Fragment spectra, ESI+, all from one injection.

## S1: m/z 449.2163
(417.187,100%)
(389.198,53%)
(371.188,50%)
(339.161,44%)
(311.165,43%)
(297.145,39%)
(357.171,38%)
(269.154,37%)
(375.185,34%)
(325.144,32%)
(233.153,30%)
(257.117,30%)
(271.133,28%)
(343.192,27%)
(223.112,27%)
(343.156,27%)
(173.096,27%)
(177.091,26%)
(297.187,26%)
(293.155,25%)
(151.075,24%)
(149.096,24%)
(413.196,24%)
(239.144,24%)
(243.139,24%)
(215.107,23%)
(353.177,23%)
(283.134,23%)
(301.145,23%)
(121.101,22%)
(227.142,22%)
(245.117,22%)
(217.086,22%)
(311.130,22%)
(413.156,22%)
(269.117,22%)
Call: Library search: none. No formula scored well. Low-mass fragments fit 149.096 C10H13O+, 121.101 C9H13+. Eluted at 524 s.

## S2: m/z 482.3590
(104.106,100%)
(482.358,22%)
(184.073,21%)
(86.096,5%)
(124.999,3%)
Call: Probably LPC O-16:0, C24H52NO6P, as [M+H]+. (p = 0.84). Eluted at 574 s.
Peaks: 86.096 = C5H12N+; 104.106 = C5H14NO+; 184.073 = C5H15NO4P+; 482.358 = C24H53NO6P+ precursor

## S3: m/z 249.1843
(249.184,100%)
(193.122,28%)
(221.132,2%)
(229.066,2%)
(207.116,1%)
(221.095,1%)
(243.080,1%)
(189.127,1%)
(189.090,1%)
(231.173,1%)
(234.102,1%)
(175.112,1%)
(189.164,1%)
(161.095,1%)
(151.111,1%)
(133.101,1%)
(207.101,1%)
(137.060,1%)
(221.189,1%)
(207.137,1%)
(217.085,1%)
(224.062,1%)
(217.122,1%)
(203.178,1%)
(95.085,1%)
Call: [M+H]+ of C16H24O2, probably 3',5'-Bis(tert-butyl)-4'-hydroxyacetophenone, CC(=O)c1cc(C(C)(C)C)c(O)c(C(C)(C)C)c1. (p = 0.78). Eluted at 570 s.
Peaks: 189.127 = C13H17O+; 193.122 = C12H17O2+ (piece *c1cc(C(C)=O)cc(C(C)(C)C)c1O); 231.173 = C16H23O+; 249.184 = C16H25O2+ precursor
Chance of each structure for C16H24O2 [M+H]+: 3',5'-Bis(tert-butyl)-4'-hydroxyacetophenone, CC(=O)c1cc(C(C)(C)C)c(O)c(C(C)(C)C)c1: 0.78; 1-(3,5-dibutyl-4-hydroxyphenyl)ethanone, CCCCc1cc(C(C)=O)cc(CCCC)c1O: 0.04; something else: 0.18

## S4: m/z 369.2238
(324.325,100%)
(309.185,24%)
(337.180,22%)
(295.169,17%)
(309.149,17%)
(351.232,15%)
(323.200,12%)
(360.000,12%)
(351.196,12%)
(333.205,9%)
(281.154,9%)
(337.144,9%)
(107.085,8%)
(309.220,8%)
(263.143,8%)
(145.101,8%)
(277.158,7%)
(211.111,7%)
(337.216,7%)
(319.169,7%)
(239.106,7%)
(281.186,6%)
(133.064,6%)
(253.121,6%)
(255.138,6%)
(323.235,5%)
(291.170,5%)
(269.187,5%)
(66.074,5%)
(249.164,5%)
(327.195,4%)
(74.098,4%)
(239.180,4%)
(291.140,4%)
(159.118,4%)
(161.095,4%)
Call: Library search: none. No formula scored well. Low-mass fragments fit 145.101 C11H13+, 133.064 C9H9O+. Eluted at 582 s.

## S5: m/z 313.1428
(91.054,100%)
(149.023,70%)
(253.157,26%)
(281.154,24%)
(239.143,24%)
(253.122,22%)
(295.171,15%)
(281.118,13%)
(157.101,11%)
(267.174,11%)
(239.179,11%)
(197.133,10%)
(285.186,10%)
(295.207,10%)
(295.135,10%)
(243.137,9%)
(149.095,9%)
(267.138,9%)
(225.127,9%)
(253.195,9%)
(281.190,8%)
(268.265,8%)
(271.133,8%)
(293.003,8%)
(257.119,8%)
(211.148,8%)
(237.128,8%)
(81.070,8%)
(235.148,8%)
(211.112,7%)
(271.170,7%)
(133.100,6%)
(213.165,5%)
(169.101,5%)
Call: [M+H]+ of C19H20O4; a weak lead is Benzyl butyl phthalate, CCCCOC(=O)c1ccccc1C(=O)OCc1ccccc1 or something close to it. Class: Benzene and substituted derivatives. (p = 0.56). Eluted at 585 s.
Peaks: 81.070 = C6H9+; 91.054 = C7H7+; 133.100 = C10H13+; 149.023 = C8H5O3+; 149.095 = C10H13O+; 157.101 = C12H13+; 169.101 = C13H13+; 211.112 = C15H15O+; 211.148 = C16H19+; 225.127 = C16H17O+; 235.148 = C18H19+; 243.137 = C16H19O2+; 253.122 = C17H17O2+; 271.133 = C17H19O3+
Chance of each structure for C19H20O4 [M+H]+: Benzyl butyl phthalate, CCCCOC(=O)c1ccccc1C(=O)OCc1ccccc1: 0.35; 4-O-benzyl 1-O-butyl benzene-1,4-dicarboxylate, CCCCOC(=O)c1ccc(C(=O)OCc2ccccc2)cc1: 0.03; something else: 0.62

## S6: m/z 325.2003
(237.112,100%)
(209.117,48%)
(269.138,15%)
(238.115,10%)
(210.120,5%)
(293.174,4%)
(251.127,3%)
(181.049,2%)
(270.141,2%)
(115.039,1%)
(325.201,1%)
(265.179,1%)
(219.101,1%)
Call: Likely formula C18H28O5 ([M+H]+, ion C18H29O5+). (p = 0.82). Eluted at 550 s.
Peaks: 209.117 = C12H17O3+; 237.112 = C13H17O4+; 269.138 = C14H21O5+; 325.201 = C18H29O5+ precursor

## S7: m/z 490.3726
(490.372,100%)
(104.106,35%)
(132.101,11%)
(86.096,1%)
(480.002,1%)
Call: [M+H]+ of C26H51NO7; probably LDGCC 16:0, CCCCCCCCCCCCCCCC(=O)OCC(O)COC(OCC[N+](C)(C)C)C(=O)[O-] or a near isomer. (p = 0.84). Eluted at 555 s.
Peaks: 104.106 = C5H14NO+; 132.101 = C6H14NO2+; 490.372 = C26H52NO7+ precursor
Chance of each structure for C26H51NO7 [M+H]+: LDGCC 16:0, CCCCCCCCCCCCCCCC(=O)OCC(O)COC(OCC[N+](C)(C)C)C(=O)[O-]: 0.84; something else: 0.16

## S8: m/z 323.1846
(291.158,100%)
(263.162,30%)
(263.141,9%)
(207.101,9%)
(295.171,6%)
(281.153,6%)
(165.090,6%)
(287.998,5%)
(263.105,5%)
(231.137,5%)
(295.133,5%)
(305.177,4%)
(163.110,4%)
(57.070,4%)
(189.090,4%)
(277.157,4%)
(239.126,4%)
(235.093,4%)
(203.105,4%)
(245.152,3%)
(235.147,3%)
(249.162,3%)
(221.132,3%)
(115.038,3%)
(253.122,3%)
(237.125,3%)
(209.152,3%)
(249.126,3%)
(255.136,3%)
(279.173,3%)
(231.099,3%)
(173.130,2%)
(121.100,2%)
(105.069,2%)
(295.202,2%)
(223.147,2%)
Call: Likely formula C18H26O5 ([M+H]+, ion C18H27O5+). (p = 0.90). Eluted at 557 s.
Peaks: 57.070 = C4H9+; 165.090 = C10H13O2+; 207.101 = C12H15O3+; 231.137 = C15H19O2+; 291.158 = C17H23O4+

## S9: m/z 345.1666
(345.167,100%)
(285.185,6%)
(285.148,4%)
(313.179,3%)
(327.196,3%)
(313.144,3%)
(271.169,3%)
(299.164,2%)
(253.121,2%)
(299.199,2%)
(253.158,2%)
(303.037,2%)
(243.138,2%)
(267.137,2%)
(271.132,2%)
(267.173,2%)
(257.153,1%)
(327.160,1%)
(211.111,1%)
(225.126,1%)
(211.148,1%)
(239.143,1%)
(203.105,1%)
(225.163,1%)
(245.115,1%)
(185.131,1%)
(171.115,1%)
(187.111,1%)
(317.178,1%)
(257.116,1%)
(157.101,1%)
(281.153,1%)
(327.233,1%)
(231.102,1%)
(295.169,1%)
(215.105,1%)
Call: Likely formula C18H26O5 ([M+Na]+, ion C18H26NaO5+). Another ion of the same compound would help confirm this. (p = 0.92). Eluted at 556 s.
Peaks: 157.101 = C12H13+; 171.115 = C13H15+; 185.131 = C14H17+; 187.111 = C13H15O+; 203.105 = C13H15O2+; 211.111 = C15H15O+; 211.148 = C16H19+; 215.105 = C14H15O2+; 225.126 = C16H17O+; 225.163 = C17H21+; 239.143 = C17H19O+; 243.138 = C16H19O2+; 245.115 = C15H17O3+; 253.121 = C17H17O2+; 253.158 = C18H21O+; 257.116 = C16H17O3+; 257.153 = C17H21O2+; 267.137 = C18H19O2+; 271.132 = C17H19O3+; 271.169 = C18H23O2+; 285.148 = C18H21O3+; 345.167 = C18H26NaO5+ precursor

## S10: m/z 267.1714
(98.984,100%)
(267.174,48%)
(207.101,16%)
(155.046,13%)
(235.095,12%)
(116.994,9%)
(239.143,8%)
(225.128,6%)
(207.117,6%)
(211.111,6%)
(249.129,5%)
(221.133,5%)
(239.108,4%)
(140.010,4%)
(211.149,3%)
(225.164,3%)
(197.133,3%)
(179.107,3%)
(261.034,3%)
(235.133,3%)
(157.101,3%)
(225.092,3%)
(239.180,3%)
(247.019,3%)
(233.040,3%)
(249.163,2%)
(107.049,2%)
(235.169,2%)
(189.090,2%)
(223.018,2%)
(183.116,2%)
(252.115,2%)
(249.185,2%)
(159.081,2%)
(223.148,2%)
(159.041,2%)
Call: [M+H]+ of C12H27O4P; best candidate, uncertain: Tributyl phosphate, CCCCOP(=O)(OCCCC)OCCCC. Class: Organic phosphoric acids and derivatives. (p = 0.58). Eluted at 562 s.
Peaks: 98.984 = H4O4P+; 155.046 = C4H12O4P+; 267.174 = C12H28O4P+ precursor
Chance of each structure for C12H27O4P [M+H]+: Tributyl phosphate, CCCCOP(=O)(OCCCC)OCCCC: 0.58; Triisobutyl phosphate, CC(C)COP(=O)(OCC(C)C)OCC(C)C: 0.04; something else: 0.38

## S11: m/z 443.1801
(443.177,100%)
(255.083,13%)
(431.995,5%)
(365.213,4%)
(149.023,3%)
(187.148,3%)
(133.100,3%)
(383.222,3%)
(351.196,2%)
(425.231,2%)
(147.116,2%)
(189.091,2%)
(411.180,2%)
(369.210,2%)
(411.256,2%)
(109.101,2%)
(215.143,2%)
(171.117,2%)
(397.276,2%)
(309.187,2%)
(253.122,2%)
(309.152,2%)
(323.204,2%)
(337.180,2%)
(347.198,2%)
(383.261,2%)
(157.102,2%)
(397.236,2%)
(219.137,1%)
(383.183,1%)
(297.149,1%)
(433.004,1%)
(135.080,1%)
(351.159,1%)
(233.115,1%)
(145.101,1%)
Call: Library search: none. No formula scored well. Low-mass fragments fit 147.116 C11H15+, 145.101 C11H13+, 135.080 C9H11O+, 133.100 C10H13+, 109.101 C8H13+. Eluted at 581 s.

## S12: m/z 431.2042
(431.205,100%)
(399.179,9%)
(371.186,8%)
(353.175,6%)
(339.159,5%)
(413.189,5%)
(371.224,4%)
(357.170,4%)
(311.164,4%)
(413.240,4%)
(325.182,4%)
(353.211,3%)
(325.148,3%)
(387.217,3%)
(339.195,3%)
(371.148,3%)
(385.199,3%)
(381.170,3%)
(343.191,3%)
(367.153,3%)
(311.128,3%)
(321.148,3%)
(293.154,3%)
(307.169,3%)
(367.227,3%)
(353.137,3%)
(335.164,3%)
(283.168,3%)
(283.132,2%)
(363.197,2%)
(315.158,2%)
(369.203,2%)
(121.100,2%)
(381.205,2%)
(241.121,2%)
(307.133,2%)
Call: Tentative composition C24H31O7+. This scan alone may not settle the call. Eluted at 516 s.

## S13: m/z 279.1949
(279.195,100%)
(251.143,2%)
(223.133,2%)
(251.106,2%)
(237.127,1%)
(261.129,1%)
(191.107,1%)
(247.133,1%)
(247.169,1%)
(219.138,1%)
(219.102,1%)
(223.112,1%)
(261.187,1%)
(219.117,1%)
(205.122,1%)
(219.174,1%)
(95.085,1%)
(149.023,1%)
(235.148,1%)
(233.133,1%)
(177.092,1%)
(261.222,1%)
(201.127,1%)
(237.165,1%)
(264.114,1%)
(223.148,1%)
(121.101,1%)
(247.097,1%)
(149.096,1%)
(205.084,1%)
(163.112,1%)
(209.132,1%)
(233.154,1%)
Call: Composition C17H27O3+; not identified further. This scan alone may not settle the call. Eluted at 557 s.

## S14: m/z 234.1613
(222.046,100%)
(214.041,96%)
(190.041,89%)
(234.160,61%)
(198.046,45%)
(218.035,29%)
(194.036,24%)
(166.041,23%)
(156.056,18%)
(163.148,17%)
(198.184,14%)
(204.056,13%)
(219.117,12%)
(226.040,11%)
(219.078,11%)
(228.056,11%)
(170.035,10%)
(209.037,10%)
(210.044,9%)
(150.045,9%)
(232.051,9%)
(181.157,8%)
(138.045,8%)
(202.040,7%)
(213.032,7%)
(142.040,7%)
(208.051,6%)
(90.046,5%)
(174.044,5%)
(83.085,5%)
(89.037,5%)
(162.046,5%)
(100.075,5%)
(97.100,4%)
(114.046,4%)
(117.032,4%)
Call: Tentative composition C12H25ClNO+. This scan alone may not settle the call. Eluted at 529 s.

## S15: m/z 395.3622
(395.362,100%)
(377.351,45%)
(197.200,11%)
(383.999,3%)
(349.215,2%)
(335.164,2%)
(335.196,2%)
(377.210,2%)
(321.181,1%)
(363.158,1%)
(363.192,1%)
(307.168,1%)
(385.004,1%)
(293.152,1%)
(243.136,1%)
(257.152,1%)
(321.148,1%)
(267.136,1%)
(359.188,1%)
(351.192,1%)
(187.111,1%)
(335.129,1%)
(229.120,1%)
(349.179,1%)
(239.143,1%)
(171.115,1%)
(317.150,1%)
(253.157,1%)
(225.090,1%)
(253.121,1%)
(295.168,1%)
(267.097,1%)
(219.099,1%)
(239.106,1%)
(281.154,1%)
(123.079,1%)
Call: Tentative composition C24H47N2O2+. (p = 0.90). Eluted at 546 s.
Peaks: 197.200 = C12H25N2+; 377.351 = C24H45N2O+; 395.362 = C24H47N2O2+ precursor

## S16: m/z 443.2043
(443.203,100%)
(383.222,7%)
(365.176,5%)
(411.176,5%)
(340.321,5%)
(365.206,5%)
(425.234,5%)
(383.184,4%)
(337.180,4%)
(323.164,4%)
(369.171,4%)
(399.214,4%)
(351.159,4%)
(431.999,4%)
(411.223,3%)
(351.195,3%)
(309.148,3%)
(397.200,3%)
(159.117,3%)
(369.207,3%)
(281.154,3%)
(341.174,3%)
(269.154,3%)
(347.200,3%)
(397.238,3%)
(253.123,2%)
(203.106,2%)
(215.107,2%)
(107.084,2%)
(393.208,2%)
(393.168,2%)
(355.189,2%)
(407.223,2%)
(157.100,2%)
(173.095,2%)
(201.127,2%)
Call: Tentative composition C25H31O7+. May be an in-source fragment. Eluted at 522 s.

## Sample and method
Source given for the study: environmental samples
Mass spectrometer: Q Exactive
Study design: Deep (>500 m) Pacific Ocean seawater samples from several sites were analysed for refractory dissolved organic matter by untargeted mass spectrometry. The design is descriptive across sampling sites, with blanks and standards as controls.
Sample: material: deep seawater dissolved organic matter; setting: California Current Ecosystem, deep water (>500 m)
Title: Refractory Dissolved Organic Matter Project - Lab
Tags: dissolved organic matter
